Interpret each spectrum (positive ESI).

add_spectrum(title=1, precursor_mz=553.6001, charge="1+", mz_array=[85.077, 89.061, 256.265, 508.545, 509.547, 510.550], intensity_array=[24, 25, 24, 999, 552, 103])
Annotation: Likely formula C36H73NO ([M+NH4]+, ion C36H77N2O+). RT = 398 s.
Peak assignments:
  m/z 508.545 C34H70NO+
Ranked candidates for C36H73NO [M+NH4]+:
  N-octadecyloctadecanamide, CCCCCCCCCCCCCCCCCCNC(=O)CCCCCCCCCCCCCCCCC (0.11)
  CCCCCCCCCCCCCCCCCCCCNC(=O)CCCCCCCCCCCCCCC (in silico) (0.10)
  not listed (0.79)

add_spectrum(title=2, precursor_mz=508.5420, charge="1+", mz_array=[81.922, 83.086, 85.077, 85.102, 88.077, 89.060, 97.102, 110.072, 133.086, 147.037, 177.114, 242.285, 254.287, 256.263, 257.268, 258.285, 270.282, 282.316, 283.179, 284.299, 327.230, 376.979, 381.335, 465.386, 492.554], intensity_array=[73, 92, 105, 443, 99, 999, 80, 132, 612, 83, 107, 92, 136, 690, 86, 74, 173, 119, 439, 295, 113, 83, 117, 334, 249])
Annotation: Fragments with one fitting formula: 133.086 C6H13O3+, 89.060 C4H9O2+. Formula: undetermined. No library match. RT = 345 s

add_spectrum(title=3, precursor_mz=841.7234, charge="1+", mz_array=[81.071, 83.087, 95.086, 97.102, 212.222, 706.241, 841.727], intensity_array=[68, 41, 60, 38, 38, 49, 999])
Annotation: A weak lead: HexCer 43:2;O2, C49H93NO8, [M+NH4]+. RT = 449 s.
Peak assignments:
  m/z 841.727 C49H97N2O8+ (precursor)
  m/z 97.102 C7H13+
  m/z 95.086 C7H11+
  m/z 81.071 C6H9+

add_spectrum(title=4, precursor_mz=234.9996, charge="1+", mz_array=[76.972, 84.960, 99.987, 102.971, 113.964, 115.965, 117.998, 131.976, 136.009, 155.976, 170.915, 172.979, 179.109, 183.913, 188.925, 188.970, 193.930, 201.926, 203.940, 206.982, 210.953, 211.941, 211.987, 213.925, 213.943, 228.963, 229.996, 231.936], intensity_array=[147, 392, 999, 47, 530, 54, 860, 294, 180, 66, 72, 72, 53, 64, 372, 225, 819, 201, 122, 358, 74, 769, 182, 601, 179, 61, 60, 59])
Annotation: Reads as inorganic or metal-containing ion. RT = 478 s

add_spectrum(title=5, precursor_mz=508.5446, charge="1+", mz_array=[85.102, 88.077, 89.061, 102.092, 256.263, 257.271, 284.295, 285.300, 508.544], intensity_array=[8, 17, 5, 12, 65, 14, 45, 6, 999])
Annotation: The ion is C34H70NO+. RT = 410 s

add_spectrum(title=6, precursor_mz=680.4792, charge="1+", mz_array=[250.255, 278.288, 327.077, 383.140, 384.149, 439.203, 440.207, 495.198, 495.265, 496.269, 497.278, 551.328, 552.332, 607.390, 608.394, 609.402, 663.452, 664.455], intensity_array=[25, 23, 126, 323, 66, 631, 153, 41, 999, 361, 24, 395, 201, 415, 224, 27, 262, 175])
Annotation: The ion is C42H67NO4P+. RT = 360 s

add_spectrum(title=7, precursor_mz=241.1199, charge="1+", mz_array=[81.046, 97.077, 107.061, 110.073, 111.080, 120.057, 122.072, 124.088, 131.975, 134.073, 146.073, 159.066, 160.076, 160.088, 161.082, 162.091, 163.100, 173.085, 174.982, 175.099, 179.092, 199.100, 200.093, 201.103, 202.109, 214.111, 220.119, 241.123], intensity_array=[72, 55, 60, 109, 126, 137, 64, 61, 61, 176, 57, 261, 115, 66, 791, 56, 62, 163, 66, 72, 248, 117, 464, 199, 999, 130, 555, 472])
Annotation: Fragments with one fitting formula: 162.091 C10H12NO+, 161.082 C8H9N4+, 159.066 C8H7N4+, 111.080 C7H11O+. Formula: undetermined. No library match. RT = 398 s

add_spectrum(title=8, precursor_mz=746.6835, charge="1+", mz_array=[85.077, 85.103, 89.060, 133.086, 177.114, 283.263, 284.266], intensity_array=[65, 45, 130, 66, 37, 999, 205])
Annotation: Fragments with one fitting formula: 133.086 C6H13O3+, 89.060 C4H9O2+. Formula: undetermined. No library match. RT = 371 s

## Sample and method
Listed for the study as a whole: Homo sapiens, environmental samples
MS platform: Orbitrap (Q-Exactive)
Preparation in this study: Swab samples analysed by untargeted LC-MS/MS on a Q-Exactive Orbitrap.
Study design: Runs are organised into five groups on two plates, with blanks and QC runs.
Material: swab
MassIVE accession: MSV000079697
